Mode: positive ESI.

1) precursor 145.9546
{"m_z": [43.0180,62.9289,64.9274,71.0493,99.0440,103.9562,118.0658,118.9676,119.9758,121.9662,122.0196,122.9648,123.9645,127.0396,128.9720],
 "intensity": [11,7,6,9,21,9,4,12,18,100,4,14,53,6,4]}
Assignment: Reads as inorganic or metal-containing ion. Retention 13 s. Energy setting: 30.

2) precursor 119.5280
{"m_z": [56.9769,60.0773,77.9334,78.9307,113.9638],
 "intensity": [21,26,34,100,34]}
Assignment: Reads as inorganic or metal-containing ion. The spectrum may be mixed. Retention 11 s. Energy setting: 30.

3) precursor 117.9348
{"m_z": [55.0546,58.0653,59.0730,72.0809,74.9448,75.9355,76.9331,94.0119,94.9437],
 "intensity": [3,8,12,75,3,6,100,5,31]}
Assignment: No confident match or formula. The spectrum may be mixed. Retention 11 s. Energy setting: 30.

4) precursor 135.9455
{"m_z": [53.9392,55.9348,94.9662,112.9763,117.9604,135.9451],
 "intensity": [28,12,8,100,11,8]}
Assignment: Reads as inorganic or metal-containing ion. The spectrum may be mixed. Retention 23 s. Energy setting: 30.

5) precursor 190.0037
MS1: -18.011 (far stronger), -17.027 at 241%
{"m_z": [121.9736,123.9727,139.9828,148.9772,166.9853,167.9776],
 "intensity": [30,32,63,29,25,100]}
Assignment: Reads as inorganic or metal-containing ion. Retention 23 s. Energy setting: 30.

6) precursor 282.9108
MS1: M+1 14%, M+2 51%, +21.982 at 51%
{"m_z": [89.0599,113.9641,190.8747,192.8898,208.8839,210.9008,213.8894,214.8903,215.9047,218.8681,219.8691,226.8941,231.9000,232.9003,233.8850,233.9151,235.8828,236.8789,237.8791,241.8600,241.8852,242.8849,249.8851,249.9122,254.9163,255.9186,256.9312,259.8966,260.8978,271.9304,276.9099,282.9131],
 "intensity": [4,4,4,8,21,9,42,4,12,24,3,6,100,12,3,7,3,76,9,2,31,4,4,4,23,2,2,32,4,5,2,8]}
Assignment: Reads as inorganic or metal-containing ion. Retention 15 s. Energy setting: 30.

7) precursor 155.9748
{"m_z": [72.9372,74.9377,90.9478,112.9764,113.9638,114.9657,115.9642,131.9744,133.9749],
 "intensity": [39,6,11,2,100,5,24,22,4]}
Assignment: Reads as inorganic or metal-containing ion. The spectrum may be mixed. Retention 5 s. Energy setting: 30.

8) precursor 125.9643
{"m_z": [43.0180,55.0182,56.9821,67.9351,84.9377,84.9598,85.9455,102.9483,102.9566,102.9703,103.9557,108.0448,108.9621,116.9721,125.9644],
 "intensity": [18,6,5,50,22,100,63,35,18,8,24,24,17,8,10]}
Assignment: Reads as inorganic or metal-containing ion. The spectrum may be mixed. Retention 7 s. Energy setting: 30.

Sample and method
Sample origin: Thermus thermophilus
Instrument: Thermo Orbitrap Exploris 120
This injection: strain: isolate AR1; method: positive ion mode; treatment: thermophilic isolate inoculated, 55 C for 48 hours; group: thermophile; material: sterilized milk culture; chromatography: Reversed phase; ACQUITY UPLC HSS T3 (150 x 2.1mm,1.8um)
Data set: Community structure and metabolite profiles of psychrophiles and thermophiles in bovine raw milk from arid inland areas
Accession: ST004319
